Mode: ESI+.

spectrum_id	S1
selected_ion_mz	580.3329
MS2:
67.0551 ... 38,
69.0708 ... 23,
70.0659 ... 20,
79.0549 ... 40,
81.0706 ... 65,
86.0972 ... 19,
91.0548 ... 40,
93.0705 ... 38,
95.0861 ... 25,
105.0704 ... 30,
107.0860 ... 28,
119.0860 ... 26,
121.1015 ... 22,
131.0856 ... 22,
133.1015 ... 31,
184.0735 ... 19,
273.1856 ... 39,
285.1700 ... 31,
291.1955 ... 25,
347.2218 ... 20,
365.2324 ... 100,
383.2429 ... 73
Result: Ion formula C27H50NO12+; adduct and structure open. CE 27.5.
Peak formulas, by exact mass: 383.2429: C21H35O6+; 291.1955: C18H27O3+; 285.1700: C15H25O5+; 273.1856: C18H25O2+; 184.0735: C9H12O4+•; 133.1015: C10H13+; 131.0856: C10H11+; 121.1015: C9H13+; 119.0860: C9H11+; 107.0860: C8H11+; 105.0704: C8H9+; 95.0861: C7H11+; 93.0705: C7H9+; 91.0548: C7H7+; 81.0706: C6H9+; 79.0549: C6H7+; 69.0708: C5H9+; 67.0551: C5H7+

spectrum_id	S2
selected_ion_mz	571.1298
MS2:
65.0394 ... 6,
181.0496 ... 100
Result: Candidate ion formulas, none certain: C24H27O16+ 0.89. Top candidate: [M+H]+ of C24H26O16. Assuming C24H27O16+: fragments: 181.0496 C9H9O4+, 65.0394 C5H5+. CE 27.5.

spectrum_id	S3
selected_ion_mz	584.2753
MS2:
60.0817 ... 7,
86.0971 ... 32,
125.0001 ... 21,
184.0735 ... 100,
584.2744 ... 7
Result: Small ions: 86.0971 C5H12N+. Candidate ion formulas, none certain: C25H48NO10P2+ 0.32; C30H44NNaO7P+ 0.24. CE 27.5.

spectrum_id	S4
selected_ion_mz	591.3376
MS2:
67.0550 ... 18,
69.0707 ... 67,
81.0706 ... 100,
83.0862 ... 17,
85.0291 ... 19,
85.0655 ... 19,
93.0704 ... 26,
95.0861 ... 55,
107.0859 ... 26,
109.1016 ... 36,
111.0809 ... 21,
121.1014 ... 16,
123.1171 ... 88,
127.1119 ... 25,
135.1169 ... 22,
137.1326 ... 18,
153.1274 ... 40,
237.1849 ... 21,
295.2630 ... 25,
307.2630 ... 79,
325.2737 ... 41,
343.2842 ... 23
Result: Candidate ion formulas, none certain: C29H51O12+ 0.75. Top candidate: [M+H]+ of C29H50O12. Assuming C29H51O12+: assigned ions: 343.2842 C20H39O4+, 325.2737 C20H37O3+, 307.2630 C20H35O2+, 295.2630 C19H35O2+, 237.1849 C15H25O2+, 153.1274 C10H17O+, 137.1326 C10H17+, 135.1169 C10H15+, 127.1119 C8H15O+, 123.1171 C9H15+, 121.1014 C9H13+, 111.0809 C7H11O+, 109.1016 C8H13+, 107.0859 C8H11+, 95.0861 C7H11+, 93.0704 C7H9+, 85.0655 C5H9O+, 85.0291 C4H5O2+, 83.0862 C6H11+, 81.0706 C6H9+, 69.0707 C5H9+, 67.0550 C5H7+. CE 27.5.

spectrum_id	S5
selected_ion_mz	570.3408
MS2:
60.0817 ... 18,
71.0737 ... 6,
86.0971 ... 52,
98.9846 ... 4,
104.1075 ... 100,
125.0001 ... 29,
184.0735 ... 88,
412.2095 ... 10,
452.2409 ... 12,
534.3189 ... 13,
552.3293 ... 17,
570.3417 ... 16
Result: Tentatively the lipid LPC 18:1;O3 (C26H52NO10P, [M+H]+). CE 27.5.
Peak formulas, by exact mass: 570.3417: C26H53NO10P+ precursor; 552.3293: C26H51NO9P+ (loss of H2O); 534.3189: C26H49NO8P+ (loss of 2 H2O); 452.2409: C20H39NO8P+; 412.2095: C17H35NO8P+; 184.0735: C5H15NO4P+; 125.0001: C2H6O4P+; 104.1075: C5H14NO+; 98.9846: H4O4P+; 86.0971: C5H12N+; 60.0817: C3H10N+

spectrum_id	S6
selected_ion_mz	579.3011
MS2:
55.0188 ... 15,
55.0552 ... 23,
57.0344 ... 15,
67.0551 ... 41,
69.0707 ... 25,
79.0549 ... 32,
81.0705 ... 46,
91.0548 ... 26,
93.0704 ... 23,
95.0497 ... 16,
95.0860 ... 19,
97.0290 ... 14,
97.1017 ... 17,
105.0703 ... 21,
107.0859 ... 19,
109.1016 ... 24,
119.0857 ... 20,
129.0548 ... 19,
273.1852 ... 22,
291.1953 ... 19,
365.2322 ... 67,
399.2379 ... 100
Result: Ion C27H47O13+, likely [M+H]+ of C27H46O13; structure open. CE 27.5.
Peak formulas, by exact mass: 399.2379: C21H35O7+; 365.2322: C21H33O5+; 291.1953: C18H27O3+; 273.1852: C18H25O2+; 129.0548: C6H9O3+; 119.0857: C9H11+; 109.1016: C8H13+; 107.0859: C8H11+; 105.0703: C8H9+; 97.1017: C7H13+; 97.0290: C5H5O2+; 95.0860: C7H11+; 95.0497: C6H7O+; 93.0704: C7H9+; 91.0548: C7H7+; 81.0705: C6H9+; 79.0549: C6H7+; 69.0707: C5H9+; 67.0551: C5H7+; 57.0344: C3H5O+; 55.0552: C4H7+; 55.0188: C3H3O+

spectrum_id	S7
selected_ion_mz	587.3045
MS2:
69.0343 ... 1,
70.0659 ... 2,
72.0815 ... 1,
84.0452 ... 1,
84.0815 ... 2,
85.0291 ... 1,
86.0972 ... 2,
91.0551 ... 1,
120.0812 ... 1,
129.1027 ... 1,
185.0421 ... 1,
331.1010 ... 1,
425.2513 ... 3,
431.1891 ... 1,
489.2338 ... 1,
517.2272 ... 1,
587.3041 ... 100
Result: Precursor loses C6H10O5 to 425.2513. Small ions: 129.1027 C6H13N2O+, 120.0812 C8H10N+, 85.0291 C4H5O2+, 84.0815 C5H10N+, 72.0815 C4H10N+. CE 27.5.

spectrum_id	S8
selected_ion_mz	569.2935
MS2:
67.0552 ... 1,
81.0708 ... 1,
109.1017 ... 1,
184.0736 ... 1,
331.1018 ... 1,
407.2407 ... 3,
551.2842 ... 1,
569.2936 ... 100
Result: Tentative composition C27H46NaO11+. CE 27.5.
Peak formulas, by exact mass: 569.2936: C27H46NaO11+ precursor; 551.2842: C27H44NaO10+ (loss of H2O); 407.2407: C21H36NaO6+; 331.1018: C12H20NaO9+; 184.0736: C9H12O4+•; 109.1017: C8H13+; 81.0708: C6H9+; 67.0552: C5H7+

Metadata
Species named by the depositors: Begonia cucullata
Acquired on: Q Exactive
Data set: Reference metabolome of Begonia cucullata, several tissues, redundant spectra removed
